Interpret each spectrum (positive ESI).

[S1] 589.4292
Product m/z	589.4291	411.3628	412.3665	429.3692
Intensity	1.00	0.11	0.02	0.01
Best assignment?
Ion formula probably C30H62NaO9+. Another ion of the same compound would help confirm this. It comes off at 425 s.

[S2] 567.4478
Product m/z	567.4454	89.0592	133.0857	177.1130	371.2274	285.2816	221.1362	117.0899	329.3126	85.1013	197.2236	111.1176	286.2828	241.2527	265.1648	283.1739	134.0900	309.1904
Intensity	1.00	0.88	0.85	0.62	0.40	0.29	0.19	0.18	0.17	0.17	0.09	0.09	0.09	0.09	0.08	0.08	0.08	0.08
ann	precursor	C4H9O2+	C6H13O3+	-	C16H35O9+	-	-	C6H13O2+	-	C6H13+	-	-	-	C16H33O+	C12H25O6+	C12H27O7+	-	C14H29O7+
Which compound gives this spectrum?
Ion C30H63O9+, likely [M+H]+ of C30H62O9; structure open. A better scan would help confirm this. Confidence 0.77. It comes off at 425 s.
Structure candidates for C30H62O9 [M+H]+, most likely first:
  CCCCCCCCCCCCCCOCCOCCOCCOCCOCCOCCOCCOCCO (0.32)
  none of these (0.68)

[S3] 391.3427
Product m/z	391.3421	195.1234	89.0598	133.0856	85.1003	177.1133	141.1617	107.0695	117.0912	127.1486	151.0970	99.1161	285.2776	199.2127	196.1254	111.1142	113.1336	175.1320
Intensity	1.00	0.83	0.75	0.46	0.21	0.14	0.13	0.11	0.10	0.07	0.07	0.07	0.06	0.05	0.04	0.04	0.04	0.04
ann	precursor	-	-	-	C6H13+	-	-	C4H11O3+	C6H13O2+	C9H19+	C6H15O4+	C7H15+	C18H37O2+	-	-	-	-	C9H19O3+
What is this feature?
Ion C22H47O5+, likely [M+H]+ of C22H46O5; structure open. Confidence 0.98. It comes off at 430 s.
Structure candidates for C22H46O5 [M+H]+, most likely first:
  2-[2-[2-(2-tetradecoxyethoxy)ethoxy]ethoxy]ethanol, CCCCCCCCCCCCCCOCCOCCOCCOCCO (0.48)
  none of these (0.52)

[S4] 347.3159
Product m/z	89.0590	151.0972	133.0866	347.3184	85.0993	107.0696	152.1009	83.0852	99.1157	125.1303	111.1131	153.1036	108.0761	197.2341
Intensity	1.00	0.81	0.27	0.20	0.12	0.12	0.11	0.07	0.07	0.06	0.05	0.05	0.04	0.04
ann	-	-	-	precursor	-	C4H11O3+	-	C6H11+	C7H15+	-	-	-	-	-
What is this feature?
Ion C20H43O4+, likely [M+H]+ of C20H42O4; structure open. A better scan would help confirm this. Confidence 0.85. It comes off at 431 s.
Structure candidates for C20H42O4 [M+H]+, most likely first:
  2-[2-(2-tetradecoxyethoxy)ethoxy]ethanol, CCCCCCCCCCCCCCOCCOCCOCCO (0.34)
  2-[2-(2-tetradecan-5-yloxyethoxy)ethoxy]ethanol, CCCCCCCCCC(CCCC)OCCOCCOCCO (0.03)
  none of these (0.63)

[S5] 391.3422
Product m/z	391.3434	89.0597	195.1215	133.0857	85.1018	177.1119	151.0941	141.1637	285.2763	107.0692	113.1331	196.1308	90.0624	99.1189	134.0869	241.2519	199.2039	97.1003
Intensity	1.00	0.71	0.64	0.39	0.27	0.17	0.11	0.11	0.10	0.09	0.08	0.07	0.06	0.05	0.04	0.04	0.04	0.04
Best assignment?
Candidate ion formulas, none certain: C22H47O5+, score 0.70. Top candidate: [M+H]+ of C22H46O5. Under C22H47O5+: main product ions: 241.2519 C16H33O+, 195.1215 C8H19O5+, 141.1637 C10H21+, 113.1331 C8H17+, 107.0692 C4H11O3+, 97.1003 C7H13+, 85.1018 C6H13+. It comes off at 431 s.

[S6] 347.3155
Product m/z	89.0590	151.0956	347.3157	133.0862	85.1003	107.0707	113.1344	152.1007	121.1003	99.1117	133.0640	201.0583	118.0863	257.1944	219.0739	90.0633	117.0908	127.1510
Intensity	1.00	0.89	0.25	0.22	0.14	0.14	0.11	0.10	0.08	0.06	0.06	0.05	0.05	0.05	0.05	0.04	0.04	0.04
ann	-	C6H15O4+	precursor	-	C6H13+	C4H11O3+	-	-	C9H13+	-	-	-	-	-	-	-	C6H13O2+	-
What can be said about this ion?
Likely 2-[2-(2-tetradecoxyethoxy)ethoxy]ethanol, CCCCCCCCCCCCCCOCCOCCOCCO or a close isomer (C20H42O4, [M+H]+). Class: Organooxygen compounds. Confidence 0.71. It comes off at 432 s.
Structure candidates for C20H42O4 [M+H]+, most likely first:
  2-[2-(2-tetradecoxyethoxy)ethoxy]ethanol, CCCCCCCCCCCCCCOCCOCCOCCO (0.71)
  none of these (0.29)

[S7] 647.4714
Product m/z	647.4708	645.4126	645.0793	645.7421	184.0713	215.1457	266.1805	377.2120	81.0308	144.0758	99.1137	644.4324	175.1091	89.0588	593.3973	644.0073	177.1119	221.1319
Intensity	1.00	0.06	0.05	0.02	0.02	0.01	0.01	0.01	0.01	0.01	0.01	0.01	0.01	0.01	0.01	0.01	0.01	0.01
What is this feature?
Small ions: 144.0758 C5H10N3O2+, 89.0588 C4H9O2+. It comes off at 433 s.

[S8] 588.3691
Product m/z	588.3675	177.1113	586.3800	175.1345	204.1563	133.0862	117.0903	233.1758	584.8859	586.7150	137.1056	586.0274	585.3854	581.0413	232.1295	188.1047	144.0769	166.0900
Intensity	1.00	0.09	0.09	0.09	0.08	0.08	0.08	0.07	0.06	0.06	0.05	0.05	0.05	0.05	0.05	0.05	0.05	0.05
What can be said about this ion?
Small ions: 133.0862 C6H13O3+. It comes off at 434 s.

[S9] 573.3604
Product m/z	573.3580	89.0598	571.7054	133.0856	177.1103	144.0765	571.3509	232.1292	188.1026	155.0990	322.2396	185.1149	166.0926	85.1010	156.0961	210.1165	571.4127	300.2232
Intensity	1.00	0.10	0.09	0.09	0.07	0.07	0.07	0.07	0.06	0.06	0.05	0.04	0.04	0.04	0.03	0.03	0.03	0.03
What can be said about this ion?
Small ions: 144.0765 C5H10N3O2+, 133.0856 C6H13O3+, 89.0598 C4H9O2+, 85.1010 C6H13+. It comes off at 435 s.

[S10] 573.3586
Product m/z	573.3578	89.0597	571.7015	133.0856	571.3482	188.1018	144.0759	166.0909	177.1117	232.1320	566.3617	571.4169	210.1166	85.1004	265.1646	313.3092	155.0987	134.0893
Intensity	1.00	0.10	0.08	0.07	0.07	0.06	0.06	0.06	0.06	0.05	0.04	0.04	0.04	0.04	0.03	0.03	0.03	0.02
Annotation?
Small ions: 144.0759 C5H10N3O2+, 133.0856 C6H13O3+, 89.0597 C4H9O2+, 85.1004 C6H13+. It comes off at 435 s.

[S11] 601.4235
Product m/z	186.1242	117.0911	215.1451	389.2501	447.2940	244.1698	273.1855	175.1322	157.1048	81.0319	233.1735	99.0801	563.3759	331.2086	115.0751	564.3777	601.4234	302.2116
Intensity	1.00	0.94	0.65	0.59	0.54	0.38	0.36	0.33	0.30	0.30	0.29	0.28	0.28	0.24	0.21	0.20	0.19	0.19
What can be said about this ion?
Small ions: 117.0911 C6H13O2+, 115.0751 C6H11O2+, 99.0801 C6H11O+. It comes off at 436 s.

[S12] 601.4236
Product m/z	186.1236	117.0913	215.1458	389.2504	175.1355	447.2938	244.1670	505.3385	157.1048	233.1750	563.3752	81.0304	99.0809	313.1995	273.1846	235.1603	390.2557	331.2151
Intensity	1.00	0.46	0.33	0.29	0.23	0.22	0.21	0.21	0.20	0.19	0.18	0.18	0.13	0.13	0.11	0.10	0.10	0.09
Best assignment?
Small ions: 117.0913 C6H13O2+, 99.0809 C6H11O+. It comes off at 437 s.

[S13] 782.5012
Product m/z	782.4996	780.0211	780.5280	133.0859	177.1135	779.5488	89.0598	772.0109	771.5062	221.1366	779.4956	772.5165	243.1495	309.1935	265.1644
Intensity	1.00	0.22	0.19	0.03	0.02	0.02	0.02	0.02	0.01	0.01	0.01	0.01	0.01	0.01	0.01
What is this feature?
Small ions: 133.0859 C6H13O3+, 89.0598 C4H9O2+. It comes off at 438 s.

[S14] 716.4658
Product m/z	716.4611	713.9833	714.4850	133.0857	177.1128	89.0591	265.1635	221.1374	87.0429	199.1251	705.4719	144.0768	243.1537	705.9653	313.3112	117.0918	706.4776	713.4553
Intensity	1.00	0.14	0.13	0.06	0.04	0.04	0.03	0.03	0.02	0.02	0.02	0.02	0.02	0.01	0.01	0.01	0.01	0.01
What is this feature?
Small ions: 133.0857 C6H13O3+, 89.0591 C4H9O2+. It comes off at 440 s.

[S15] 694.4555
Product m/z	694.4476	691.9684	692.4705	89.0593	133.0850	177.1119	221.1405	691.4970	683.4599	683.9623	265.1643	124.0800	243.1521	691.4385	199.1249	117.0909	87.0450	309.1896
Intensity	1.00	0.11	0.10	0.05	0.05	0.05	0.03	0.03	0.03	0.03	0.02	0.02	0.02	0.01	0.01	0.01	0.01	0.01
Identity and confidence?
Small ions: 117.0909 C6H13O2+, 89.0593 C4H9O2+. It comes off at 441 s.

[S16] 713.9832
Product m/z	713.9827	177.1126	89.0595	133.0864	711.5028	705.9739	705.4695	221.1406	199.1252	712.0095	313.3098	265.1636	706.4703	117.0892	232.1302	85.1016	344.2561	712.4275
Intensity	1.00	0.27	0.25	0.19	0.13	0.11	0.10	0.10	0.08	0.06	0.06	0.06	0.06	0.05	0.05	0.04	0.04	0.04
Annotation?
Small ions: 89.0595 C4H9O2+, 85.1016 C6H13+. It comes off at 441 s.

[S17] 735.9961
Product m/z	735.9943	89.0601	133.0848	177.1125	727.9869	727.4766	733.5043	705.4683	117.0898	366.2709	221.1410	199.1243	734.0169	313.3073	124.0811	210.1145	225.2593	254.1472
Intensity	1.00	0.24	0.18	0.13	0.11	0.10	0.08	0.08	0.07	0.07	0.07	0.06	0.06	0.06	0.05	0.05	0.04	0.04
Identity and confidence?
Small ions: 89.0601 C4H9O2+. It comes off at 441 s.

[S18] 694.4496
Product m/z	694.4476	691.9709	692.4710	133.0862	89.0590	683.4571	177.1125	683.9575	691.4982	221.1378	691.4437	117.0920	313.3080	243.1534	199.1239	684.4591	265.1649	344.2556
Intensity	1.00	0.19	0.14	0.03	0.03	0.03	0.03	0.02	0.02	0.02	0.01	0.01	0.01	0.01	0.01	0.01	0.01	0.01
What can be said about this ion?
Small ions: 133.0862 C6H13O3+, 89.0590 C4H9O2+. It comes off at 441 s.

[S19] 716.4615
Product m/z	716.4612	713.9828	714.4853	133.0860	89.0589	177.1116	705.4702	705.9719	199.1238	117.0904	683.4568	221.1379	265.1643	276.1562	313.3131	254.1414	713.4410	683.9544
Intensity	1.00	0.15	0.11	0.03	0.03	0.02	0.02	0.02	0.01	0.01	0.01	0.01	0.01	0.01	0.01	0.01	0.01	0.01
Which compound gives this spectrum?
Ion formula probably C34H70NO12S+. A better scan would help confirm this. It comes off at 441 s.

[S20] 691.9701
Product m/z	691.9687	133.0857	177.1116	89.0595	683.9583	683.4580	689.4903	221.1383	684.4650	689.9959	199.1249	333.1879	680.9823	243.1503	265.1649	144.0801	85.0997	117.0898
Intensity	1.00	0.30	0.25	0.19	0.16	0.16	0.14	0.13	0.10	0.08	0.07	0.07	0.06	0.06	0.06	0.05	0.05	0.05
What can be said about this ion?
Small ions: 144.0801 C10H10N+, 133.0857 C6H13O3+, 89.0595 C4H9O2+. It comes off at 442 s.

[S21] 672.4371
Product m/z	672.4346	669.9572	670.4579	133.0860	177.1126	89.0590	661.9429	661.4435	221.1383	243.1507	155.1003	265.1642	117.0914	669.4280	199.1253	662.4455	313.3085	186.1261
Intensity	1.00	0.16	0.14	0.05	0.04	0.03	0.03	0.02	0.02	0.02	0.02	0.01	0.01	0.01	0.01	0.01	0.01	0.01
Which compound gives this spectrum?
Small ions: 133.0860 C6H13O3+, 117.0914 C6H13O2+, 89.0590 C4H9O2+. It comes off at 442 s.

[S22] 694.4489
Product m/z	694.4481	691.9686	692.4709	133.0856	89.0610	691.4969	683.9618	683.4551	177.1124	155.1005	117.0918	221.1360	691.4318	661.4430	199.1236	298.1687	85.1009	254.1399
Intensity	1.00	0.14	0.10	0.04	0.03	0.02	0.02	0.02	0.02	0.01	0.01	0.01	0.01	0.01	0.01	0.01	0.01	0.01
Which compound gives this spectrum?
Small ions: 133.0856 C6H13O3+, 85.1009 C6H13+. It comes off at 442 s.

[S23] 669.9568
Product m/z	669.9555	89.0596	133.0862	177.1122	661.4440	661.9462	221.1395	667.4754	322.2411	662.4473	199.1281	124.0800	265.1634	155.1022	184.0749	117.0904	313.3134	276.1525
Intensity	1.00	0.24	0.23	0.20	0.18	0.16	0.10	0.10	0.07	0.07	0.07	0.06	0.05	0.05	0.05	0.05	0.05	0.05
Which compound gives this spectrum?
Small ions: 133.0862 C6H13O3+, 89.0596 C4H9O2+. It comes off at 442 s.

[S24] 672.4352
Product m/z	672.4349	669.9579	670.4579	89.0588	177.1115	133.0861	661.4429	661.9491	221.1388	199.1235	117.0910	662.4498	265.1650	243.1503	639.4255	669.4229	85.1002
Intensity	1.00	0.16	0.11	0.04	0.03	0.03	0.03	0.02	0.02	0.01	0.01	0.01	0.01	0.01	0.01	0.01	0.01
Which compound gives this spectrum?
Small ions: 133.0861 C6H13O3+, 117.0910 C6H13O2+, 89.0588 C4H9O2+. It comes off at 443 s.

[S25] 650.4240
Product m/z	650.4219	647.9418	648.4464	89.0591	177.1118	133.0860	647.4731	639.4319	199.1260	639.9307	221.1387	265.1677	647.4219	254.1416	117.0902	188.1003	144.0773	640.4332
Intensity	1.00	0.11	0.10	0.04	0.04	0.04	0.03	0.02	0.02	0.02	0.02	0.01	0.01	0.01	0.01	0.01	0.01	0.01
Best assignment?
Small ions: 133.0860 C6H13O3+, 89.0591 C4H9O2+. It comes off at 443 s.
